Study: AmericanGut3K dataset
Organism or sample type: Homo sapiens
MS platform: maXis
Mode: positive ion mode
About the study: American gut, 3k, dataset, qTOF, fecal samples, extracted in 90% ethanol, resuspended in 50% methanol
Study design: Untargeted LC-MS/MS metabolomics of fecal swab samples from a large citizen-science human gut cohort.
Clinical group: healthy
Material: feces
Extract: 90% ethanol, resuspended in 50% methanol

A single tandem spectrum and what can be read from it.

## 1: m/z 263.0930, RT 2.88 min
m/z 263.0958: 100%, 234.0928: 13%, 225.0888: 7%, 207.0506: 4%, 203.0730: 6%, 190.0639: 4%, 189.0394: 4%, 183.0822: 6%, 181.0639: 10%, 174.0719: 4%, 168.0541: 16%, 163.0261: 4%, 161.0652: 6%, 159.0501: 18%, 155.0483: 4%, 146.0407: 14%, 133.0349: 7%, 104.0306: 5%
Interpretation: Small ions: 168.0541 C10H6N3+. No formula scored well. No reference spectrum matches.
